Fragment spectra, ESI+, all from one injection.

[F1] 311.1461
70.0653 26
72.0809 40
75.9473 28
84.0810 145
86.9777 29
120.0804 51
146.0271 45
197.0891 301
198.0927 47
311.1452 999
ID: By mass alone: 120.0804 C8H10N+, 84.0810 C5H10N+, 72.0809 C4H10N+, 70.0653 C4H8N+. Possible markers: 120.0804 (phenylalanine immonium), 84.0810 (lysine or pipecolate immonium). Retention time: 129 s.

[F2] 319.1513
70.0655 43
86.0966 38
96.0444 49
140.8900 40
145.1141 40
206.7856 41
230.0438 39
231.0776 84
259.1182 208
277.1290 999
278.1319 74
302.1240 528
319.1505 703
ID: Tentative composition C14H19N6O3+. Estimated probability 0.77. Retention time: 113 s.
Annotated peaks: 70.0655 C4H8N+; 96.0444 C5H6NO+; 259.1182 C13H15N4O2+ (CH4N2O lost); 277.1290 C13H17N4O3+ (CH2N2 lost); 302.1240 C14H16N5O3+ (NH3 lost); 319.1505 C14H19N6O3+ precursor

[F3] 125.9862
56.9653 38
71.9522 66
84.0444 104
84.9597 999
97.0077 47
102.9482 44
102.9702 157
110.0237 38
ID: Probably not a sample metabolite as such: calcium adduct ion, CaC3H4NO2+. Estimated probability 0.65. Retention time: 123 s.

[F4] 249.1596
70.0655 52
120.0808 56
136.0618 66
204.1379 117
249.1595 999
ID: Tentative composition C14H21N2O2+. Another ion of the same compound would help confirm this. Estimated probability 0.59. Retention time: 127 s.
Annotated peaks: 70.0655 C4H8N+ (C10H13NO2 lost); 120.0808 C8H10N+ (C6H11NO2 lost); 204.1379 C13H18NO+ (CH3NO lost); 249.1595 C14H21N2O2+ precursor

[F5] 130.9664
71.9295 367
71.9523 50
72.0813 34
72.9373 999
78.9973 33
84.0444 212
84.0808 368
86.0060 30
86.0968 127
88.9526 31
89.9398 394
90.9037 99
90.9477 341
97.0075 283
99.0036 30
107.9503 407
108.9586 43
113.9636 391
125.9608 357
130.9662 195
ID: Probably not a sample metabolite as such: iron adduct ion, FeC2H5NO2+. Estimated probability 0.97. Retention time: 119 s.

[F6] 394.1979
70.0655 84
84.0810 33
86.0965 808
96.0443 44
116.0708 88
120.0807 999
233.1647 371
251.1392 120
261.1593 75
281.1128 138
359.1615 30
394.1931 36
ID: Tentatively Ile-Phe-Asp, CCC(C)C(N)C(=O)NC(Cc1ccccc1)C(=O)NC(CC(=O)O)C(=O)O or a related isomer (C19H27N3O6, [M+H]+). Likely class: Carboxylic acids and derivatives. Estimated probability 0.51. Retention time: 132 s.
Possible structures for C19H27N3O6 [M+H]+ (probability): Ile-Phe-Asp, CCC(C)C(N)C(=O)NC(Cc1ccccc1)C(=O)NC(CC(=O)O)C(=O)O 51%; Leu-Phe-Asp, CC(C)CC(N)C(=O)NC(Cc1ccccc1)C(=O)NC(CC(=O)O)C(=O)O 9%; something else 40%
Annotated peaks: 70.0655 C4H8N+; 86.0965 C5H12N+; 96.0443 C5H6NO+; 116.0708 C5H10NO2+; 120.0807 C8H10N+; 233.1647 C14H21N2O+ (C5H7NO5 lost); 251.1392 C13H19N2O3+ (C6H9NO3 lost); 261.1593 C15H21N2O2+ (C4H7NO4 lost); 281.1128 C13H17N2O5+ (C6H11NO lost); 394.1931 C19H28N3O6+ precursor

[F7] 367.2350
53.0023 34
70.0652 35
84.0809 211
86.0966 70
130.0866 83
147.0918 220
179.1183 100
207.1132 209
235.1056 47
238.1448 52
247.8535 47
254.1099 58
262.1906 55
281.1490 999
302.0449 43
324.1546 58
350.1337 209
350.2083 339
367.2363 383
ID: Tentative composition C18H31N4O4+. A better scan would help confirm this. Estimated probability 0.73. Retention time: 134 s.
Annotated peaks: 84.0809 C5H10N+; 86.0966 C5H12N+; 130.0866 C6H12NO2+; 147.0918 C9H11N2+; 179.1183 C10H15N2O+ (C8H16N2O3 lost); 207.1132 C11H15N2O2+ (C7H16N2O2 lost); 238.1448 C13H20NO3+ (C5H11N3O lost); 262.1906 C15H24N3O+ (C3H7NO3 lost); 281.1490 C14H21N2O4+ (C4H10N2 lost); 350.2083 C18H28N3O4+ (NH3 lost); 367.2363 C18H31N4O4+ precursor

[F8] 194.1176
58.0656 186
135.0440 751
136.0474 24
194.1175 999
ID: Likely formula C11H16NO2 ([M]+, ion C11H16NO2+). Estimated probability 0.88. Retention time: 130 s.
Possible structures for C11H16NO2 [M]+ (probability): (4-carboxyphenyl)methyl-trimethylazanium, C[N+](C)(C)Cc1ccc(C(=O)O)cc1 50%; (3-carboxyphenyl)methyl-trimethylazanium, C[N+](C)(C)Cc1cccc(C(=O)O)c1 6%; something else 44%
Annotated peaks: 58.0656 C3H8N+ (C8H8O2 lost); 135.0440 C8H7O2+ (C3H9N lost); 194.1175 C11H16NO2+ precursor

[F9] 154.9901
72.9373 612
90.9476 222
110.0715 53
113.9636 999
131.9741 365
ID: Likely inorganic or metal-containing ion. Estimated probability 0.80. Retention time: 122 s.

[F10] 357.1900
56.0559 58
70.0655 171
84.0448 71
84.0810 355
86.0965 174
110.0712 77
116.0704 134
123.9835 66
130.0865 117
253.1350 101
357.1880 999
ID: Tentative composition C17H26N4NaO3+. Another ion of the same compound would help confirm this. Estimated probability 0.50. Retention time: 126 s.
Annotated peaks: 70.0655 C4H8N+; 84.0448 C4H6NO+; 84.0810 C5H10N+; 86.0965 C5H12N+; 110.0712 C5H8N3+; 116.0704 C5H10NO2+; 130.0865 C6H12NO2+; 357.1880 C17H26N4NaO3+ precursor

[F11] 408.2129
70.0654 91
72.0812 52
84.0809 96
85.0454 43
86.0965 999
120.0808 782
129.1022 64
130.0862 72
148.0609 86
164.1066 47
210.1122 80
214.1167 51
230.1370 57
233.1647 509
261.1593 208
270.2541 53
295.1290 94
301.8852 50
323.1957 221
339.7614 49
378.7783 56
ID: Likely formula C20H29N3O6 ([M+H]+, ion C20H30N3O6+). Estimated probability 0.97. Retention time: 135 s.
Possible structures for C20H29N3O6 [M+H]+ (probability): Leu-Phe-Glu, CC(C)CC(N)C(=O)NC(Cc1ccccc1)C(=O)NC(CCC(=O)O)C(=O)O 28%; Ile-Phe-Glu, CCC(C)C(N)C(=O)NC(Cc1ccccc1)C(=O)NC(CCC(=O)O)C(=O)O 17%; something else 55%
Annotated peaks: 70.0654 C4H8N+; 72.0812 C4H10N+; 84.0809 C5H10N+; 86.0965 C5H12N+; 120.0808 C8H10N+; 129.1022 C6H13N2O+; 130.0862 C6H12NO2+; 148.0609 C5H10NO4+; 164.1066 C10H14NO+; 210.1122 C11H16NO3+ (C9H14N2O3 lost); 233.1647 C14H21N2O+ (C6H9NO5 lost); 261.1593 C15H21N2O2+ (C5H9NO4 lost); 295.1290 C14H19N2O5+ (C6H11NO lost); 323.1957 C17H27N2O4+ (C3H3NO2 lost)

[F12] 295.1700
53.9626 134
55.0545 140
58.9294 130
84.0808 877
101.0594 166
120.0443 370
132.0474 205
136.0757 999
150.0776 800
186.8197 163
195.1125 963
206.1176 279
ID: By mass alone: 84.0808 C5H10N+, 55.0545 C4H7+. Possible markers: 84.0808 (lysine or pipecolate immonium). Retention time: 117 s.

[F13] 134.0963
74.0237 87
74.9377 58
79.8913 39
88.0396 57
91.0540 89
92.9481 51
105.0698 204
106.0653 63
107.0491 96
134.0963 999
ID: The ion is C9H12N+. Possibly formed in the source. Retention time: 117 s.

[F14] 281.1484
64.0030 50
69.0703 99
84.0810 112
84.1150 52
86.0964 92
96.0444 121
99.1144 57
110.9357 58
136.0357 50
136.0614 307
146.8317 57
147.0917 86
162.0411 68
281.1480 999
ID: Tentative composition C14H21N2O4+. A better scan would help confirm this. Retention time: 128 s.

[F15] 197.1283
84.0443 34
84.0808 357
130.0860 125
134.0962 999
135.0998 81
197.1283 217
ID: [M+H]+ of C10H16N2O2, probably alpha-Amino-1H-pyrrole-1-hexanoic acid, NC(CCCCn1cccc1)C(=O)O. Likely class: Carboxylic acids and derivatives. Estimated probability 0.71. Retention time: 115 s.
Possible structures for C10H16N2O2 [M+H]+ (probability): alpha-Amino-1H-pyrrole-1-hexanoic acid, NC(CCCCn1cccc1)C(=O)O 71%; something else 29%
Annotated peaks: 84.0808 C5H10N+ (C5H7NO2 lost); 130.0860 C6H12NO2+ (C4H5N lost); 134.0962 C9H12N+ (CH5NO2 lost); 197.1283 C10H17N2O2+ precursor

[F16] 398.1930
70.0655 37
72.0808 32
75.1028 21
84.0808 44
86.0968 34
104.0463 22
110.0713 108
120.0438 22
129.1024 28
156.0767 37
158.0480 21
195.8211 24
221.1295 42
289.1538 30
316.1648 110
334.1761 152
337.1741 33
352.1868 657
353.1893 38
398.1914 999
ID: Tentatively the lipid LPC 8:1;O (C16H32NO8P, [M+H]+). A better scan would help confirm this. Estimated probability 0.54. Retention time: 133 s.
Annotated peaks: 70.0655 C4H8N+; 72.0808 C4H10N+; 84.0808 C5H10N+; 86.0968 C5H12N+; 221.1295 C10H22O3P+ (C6H11NO5 lost); 334.1761 C15H29NO5P+ (CH2O2 + H2O lost); 352.1868 C15H31NO6P+ (CH2O2 lost); 398.1914 C16H33NO8P+ precursor

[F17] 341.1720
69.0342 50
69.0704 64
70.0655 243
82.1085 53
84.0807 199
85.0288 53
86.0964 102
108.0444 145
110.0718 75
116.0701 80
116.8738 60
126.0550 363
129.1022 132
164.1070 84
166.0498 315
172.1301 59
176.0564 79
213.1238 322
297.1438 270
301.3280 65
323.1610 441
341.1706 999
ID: Tentative composition C16H25N2O6+. A better scan would help confirm this. Estimated probability 0.71. Retention time: 130 s.
Possible structures for C16H24N2O6 [M+H]+ (probability): Miridesap, O=C(O)C1CCCN1C(=O)CCCCC(=O)N1CCCC1C(=O)O 36%; something else 64%
Annotated peaks: 69.0342 C4H5O+; 69.0704 C5H9+; 70.0655 C4H8N+; 84.0807 C5H10N+; 85.0288 C4H5O2+; 86.0964 C5H12N+; 108.0444 C6H6NO+; 116.0701 C5H10NO2+; 126.0550 C6H8NO2+; 129.1022 C6H13N2O+; 164.1070 C10H14NO+ (C6H11NO5 lost); 166.0498 C8H8NO3+ (C8H17NO3 lost); 213.1238 C10H17N2O3+ (C6H8O3 lost); 297.1438 C14H21N2O5+ (C2H4O lost); 323.1610 C16H23N2O5+ (H2O lost); 341.1706 C16H25N2O6+ precursor

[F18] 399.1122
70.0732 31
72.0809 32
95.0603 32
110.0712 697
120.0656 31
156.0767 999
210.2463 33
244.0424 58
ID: Candidate ion formulas, none certain: C19H19N4O4S+ (89% of fragment height). By mass alone: 156.0767 C6H10N3O2+, 110.0712 C5H8N3+. Possible markers: 110.0712 (histidine immonium). Retention time: 123 s.

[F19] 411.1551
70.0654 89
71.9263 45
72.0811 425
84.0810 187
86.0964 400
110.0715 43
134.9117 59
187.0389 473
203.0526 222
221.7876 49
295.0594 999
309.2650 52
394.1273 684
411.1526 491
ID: Candidate ion formulas, none certain: C17H28N2NaO6S+ (82% of fragment height); C14H27N4O8S+ (85% of fragment height). By mass alone: 86.0964 C5H12N+, 84.0810 C5H10N+, 72.0811 C4H10N+, 70.0654 C4H8N+. Possible markers: 86.0964 (leucine or isoleucine immonium), 84.0810 (lysine or pipecolate immonium). Retention time: 129 s.

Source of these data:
Organism or sample type: Mus musculus
Instrument: Q Exactive
Run details: latitude and longitude as deposited: 42.06 N, 87.67 W; time: post stress; strain: C57BL/6N; sleep: sleep deprivation; material: stool; extract: methanol-water (1:1); method: C18 reverse phase, positive mode, Q Exactive; treatment: BBS (control)
Project: ONR Primary - Stool
Accession: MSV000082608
